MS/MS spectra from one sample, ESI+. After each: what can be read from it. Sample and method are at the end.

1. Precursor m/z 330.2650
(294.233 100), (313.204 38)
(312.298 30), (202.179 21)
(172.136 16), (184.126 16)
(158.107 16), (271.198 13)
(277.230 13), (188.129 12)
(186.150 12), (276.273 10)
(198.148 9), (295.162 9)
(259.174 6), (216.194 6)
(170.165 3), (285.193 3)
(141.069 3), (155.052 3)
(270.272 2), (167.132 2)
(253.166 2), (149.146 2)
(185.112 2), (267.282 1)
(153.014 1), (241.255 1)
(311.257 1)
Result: Ion formula C18H36NO4+; adduct and structure open. This scan alone may not settle the call. Much of the strong signal is not assigned to this ion. RT 3.6 min.

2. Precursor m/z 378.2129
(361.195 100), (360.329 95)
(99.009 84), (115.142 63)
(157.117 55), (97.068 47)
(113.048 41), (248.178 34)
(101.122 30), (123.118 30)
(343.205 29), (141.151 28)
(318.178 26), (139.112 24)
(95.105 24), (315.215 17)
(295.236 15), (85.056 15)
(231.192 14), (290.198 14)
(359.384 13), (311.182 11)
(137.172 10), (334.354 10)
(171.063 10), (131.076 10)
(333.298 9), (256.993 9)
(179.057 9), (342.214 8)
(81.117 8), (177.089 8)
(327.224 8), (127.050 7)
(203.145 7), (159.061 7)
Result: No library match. No formula scored well. By mass alone: 139.112 C9H15O+, 127.050 C5H7N2O2+. RT 3.6 min.

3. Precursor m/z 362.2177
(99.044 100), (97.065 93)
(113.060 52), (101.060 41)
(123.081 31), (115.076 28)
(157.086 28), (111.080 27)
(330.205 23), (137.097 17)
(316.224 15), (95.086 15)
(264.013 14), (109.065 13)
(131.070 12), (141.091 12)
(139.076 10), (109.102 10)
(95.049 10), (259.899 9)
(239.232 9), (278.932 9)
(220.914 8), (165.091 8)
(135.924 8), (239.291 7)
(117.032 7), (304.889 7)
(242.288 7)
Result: Likely formula C17H28O7 ([M+NH4]+, ion C17H32NO7+). Estimated probability 0.78. RT 3.7 min.
Peak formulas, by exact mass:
  95.049 = C6H7O+
  95.086 = C7H11+
  97.065 = C6H9O+
  99.044 = C5H7O2+
  101.060 = C5H9O2+
  109.065 = C7H9O+
  109.102 = C8H13+
  111.080 = C7H11O+
  113.060 = C6H9O2+
  115.076 = C6H11O2+
  123.081 = C8H11O+
  131.070 = C6H11O3+
  137.097 = C9H13O+
  139.076 = C8H11O2+
  141.091 = C8H13O2+
  157.086 = C8H13O3+
  165.091 = C10H13O2+

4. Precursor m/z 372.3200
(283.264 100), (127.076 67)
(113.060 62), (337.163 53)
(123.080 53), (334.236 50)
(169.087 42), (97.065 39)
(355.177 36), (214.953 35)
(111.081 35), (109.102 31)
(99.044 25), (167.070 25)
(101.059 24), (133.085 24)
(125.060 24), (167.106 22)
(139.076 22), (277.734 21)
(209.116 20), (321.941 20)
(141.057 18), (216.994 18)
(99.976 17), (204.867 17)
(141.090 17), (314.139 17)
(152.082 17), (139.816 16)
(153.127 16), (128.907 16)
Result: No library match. No formula scored well. By mass alone: 169.087 C9H13O3+, 153.127 C10H17O+, 152.082 C7H10N3O+, 139.076 C8H11O2+, 127.076 C7H11O2+, 123.080 C8H11O+, 113.060 C6H9O2+, 111.081 C7H11O+, 99.044 C5H7O2+, 97.065 C6H9O+. RT 3.7 min.

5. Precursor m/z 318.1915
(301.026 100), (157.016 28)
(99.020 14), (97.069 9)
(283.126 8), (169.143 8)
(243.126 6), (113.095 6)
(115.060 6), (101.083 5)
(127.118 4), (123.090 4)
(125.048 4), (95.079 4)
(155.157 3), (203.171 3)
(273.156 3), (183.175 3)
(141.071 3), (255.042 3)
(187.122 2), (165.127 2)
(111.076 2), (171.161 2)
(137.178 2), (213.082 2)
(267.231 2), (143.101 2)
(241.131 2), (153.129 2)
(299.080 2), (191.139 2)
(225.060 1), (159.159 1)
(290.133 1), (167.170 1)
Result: Ion formula C15H28NO6+; adduct and structure open. This scan alone may not settle the call. Much of the strong signal is not assigned to this ion. RT 3.7 min.

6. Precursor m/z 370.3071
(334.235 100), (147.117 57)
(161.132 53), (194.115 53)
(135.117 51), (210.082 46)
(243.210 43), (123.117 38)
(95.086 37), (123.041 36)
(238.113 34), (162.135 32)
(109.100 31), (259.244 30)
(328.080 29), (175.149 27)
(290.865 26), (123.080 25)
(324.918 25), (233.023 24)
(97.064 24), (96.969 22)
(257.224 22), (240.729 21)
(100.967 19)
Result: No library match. No formula scored well. By mass alone: 161.132 C12H17+, 147.117 C11H15+, 135.117 C10H15+, 123.117 C9H15+, 123.080 C8H11O+, 95.086 C7H11+. RT 3.7 min.

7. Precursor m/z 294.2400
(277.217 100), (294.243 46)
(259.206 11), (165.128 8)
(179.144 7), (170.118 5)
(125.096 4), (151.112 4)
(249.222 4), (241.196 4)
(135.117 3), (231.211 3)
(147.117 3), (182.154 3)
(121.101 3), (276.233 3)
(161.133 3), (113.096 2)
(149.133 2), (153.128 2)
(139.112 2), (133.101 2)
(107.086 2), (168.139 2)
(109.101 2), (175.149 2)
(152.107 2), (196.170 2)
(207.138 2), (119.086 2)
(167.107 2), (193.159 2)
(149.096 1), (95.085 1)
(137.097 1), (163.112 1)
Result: Ion formula probably C18H32NO2+. Estimated probability 0.80. RT 3.8 min.
Peak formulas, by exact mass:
  125.096 = C8H13O+
  151.112 = C10H15O+
  165.128 = C11H17O+
  170.118 = C9H16NO2+
  179.144 = C12H19O+
  249.222 = C17H29O+ (CH3NO lost)
  259.206 = C18H27O+ (H2O + NH3 lost)
  277.217 = C18H29O2+ (NH3 lost)
  294.243 = C18H32NO2+ precursor

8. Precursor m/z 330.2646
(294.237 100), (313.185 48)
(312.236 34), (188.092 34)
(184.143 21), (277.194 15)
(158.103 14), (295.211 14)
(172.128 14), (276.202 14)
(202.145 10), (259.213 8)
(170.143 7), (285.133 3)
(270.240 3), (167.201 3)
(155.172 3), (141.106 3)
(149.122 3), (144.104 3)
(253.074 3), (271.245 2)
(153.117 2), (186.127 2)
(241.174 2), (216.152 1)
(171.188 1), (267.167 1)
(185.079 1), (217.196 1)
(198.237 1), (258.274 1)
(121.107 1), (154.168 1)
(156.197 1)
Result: Ion formula probably C18H36NO4+. Much of the strong signal is not assigned to this ion. RT 3.8 min.

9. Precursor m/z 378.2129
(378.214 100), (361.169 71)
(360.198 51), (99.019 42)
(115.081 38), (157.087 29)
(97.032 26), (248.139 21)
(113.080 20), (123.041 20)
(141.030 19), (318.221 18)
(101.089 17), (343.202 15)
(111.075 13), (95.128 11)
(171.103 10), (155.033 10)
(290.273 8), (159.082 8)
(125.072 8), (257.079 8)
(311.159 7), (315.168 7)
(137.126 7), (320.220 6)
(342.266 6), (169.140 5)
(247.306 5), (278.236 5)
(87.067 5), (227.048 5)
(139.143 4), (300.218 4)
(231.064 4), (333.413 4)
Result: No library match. No formula scored well. By mass alone: 157.087 C8H13O3+, 141.030 C5H5N2O3+, 99.019 C3H3N2O2+. RT 3.8 min.

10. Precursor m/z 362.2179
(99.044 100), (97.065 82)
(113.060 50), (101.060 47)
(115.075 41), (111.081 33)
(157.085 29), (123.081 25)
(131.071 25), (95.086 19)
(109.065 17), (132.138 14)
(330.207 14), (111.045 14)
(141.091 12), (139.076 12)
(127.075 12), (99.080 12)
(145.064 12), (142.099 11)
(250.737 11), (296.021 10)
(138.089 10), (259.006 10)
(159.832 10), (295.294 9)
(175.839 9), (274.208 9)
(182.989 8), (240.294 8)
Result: Likely formula C17H28O7 ([M+NH4]+, ion C17H32NO7+). Estimated probability 0.77. RT 3.8 min.
Peak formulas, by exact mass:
  95.086 = C7H11+
  97.065 = C6H9O+
  99.044 = C5H7O2+
  99.080 = C6H11O+
  101.060 = C5H9O2+
  109.065 = C7H9O+
  111.045 = C6H7O2+
  111.081 = C7H11O+
  113.060 = C6H9O2+
  115.075 = C6H11O2+
  123.081 = C8H11O+
  127.075 = C7H11O2+
  131.071 = C6H11O3+
  139.076 = C8H11O2+
  141.091 = C8H13O2+
  157.085 = C8H13O3+

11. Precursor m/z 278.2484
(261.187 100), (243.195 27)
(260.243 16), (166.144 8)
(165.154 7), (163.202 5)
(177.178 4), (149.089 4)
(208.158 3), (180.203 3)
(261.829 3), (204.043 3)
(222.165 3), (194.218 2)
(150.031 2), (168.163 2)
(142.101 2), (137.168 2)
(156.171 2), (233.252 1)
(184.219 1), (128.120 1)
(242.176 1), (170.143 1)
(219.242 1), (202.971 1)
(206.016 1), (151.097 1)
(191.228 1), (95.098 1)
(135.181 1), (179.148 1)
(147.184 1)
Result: Ion formula C18H32NO+; adduct and structure open. This scan alone may not settle the call. Much of the strong signal is not assigned to this ion. RT 3.9 min.

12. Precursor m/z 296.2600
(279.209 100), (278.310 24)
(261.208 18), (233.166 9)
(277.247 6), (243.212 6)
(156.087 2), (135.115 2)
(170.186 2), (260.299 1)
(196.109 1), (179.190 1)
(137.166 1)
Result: Ion formula C18H34NO2+; adduct and structure open. This scan alone may not settle the call. Much of the strong signal is not assigned to this ion. RT 3.9 min.

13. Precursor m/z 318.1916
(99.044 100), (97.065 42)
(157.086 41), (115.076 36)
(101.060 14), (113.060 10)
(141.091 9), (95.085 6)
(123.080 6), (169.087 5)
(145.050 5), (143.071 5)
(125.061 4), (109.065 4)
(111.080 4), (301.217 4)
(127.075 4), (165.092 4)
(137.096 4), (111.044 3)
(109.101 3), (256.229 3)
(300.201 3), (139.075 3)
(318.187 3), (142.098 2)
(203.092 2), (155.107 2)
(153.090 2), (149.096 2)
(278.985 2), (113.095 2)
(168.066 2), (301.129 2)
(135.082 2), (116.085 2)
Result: Likely formula C15H24O6 ([M+NH4]+, ion C15H28NO6+). Estimated probability 0.87. RT 3.9 min.
Peak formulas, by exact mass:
  95.085 = C7H11+
  97.065 = C6H9O+
  99.044 = C5H7O2+
  101.060 = C5H9O2+
  109.065 = C7H9O+
  111.080 = C7H11O+
  113.060 = C6H9O2+
  115.076 = C6H11O2+
  123.080 = C8H11O+
  125.061 = C7H9O2+
  141.091 = C8H13O2+
  143.071 = C7H11O3+
  145.050 = C6H9O4+
  157.086 = C8H13O3+
  169.087 = C9H13O3+
Candidates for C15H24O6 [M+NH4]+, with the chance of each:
  CC=COC1C(C2COC(C)(C)O2)OC2OC(C)(C)OC21 (0.11)
  none of these (0.89)

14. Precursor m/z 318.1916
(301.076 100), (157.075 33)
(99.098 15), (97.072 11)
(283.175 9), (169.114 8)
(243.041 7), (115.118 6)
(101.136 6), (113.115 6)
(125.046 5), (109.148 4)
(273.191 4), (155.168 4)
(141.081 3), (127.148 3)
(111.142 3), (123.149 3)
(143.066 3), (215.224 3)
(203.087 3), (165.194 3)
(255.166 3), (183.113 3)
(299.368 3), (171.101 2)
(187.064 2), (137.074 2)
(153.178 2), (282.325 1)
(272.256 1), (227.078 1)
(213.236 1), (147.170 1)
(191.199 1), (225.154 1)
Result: Ion formula C15H28NO6+; adduct and structure open. This scan alone may not settle the call. Much of the strong signal is not assigned to this ion. RT 3.9 min.

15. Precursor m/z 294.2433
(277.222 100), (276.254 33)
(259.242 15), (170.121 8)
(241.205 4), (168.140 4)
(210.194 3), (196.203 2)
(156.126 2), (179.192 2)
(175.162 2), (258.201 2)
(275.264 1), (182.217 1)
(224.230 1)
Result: Ion formula C18H32NO2+; adduct and structure open. This scan alone may not settle the call. Much of the strong signal is not assigned to this ion. RT 3.9 min.

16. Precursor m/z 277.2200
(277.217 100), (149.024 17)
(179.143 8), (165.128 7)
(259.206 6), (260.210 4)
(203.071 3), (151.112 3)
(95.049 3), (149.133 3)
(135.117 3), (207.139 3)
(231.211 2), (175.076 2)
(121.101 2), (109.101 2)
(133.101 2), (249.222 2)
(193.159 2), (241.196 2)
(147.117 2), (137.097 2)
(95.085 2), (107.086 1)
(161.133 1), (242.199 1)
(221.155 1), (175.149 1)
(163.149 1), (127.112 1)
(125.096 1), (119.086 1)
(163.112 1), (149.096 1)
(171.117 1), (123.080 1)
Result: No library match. No formula scored well. RT 3.9 min.

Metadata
Organism: Homo sapiens
MS platform: LTQ Velos ETD
Material: blood plasma
Method: LC-MS/MS lipidomics, positive mode
Data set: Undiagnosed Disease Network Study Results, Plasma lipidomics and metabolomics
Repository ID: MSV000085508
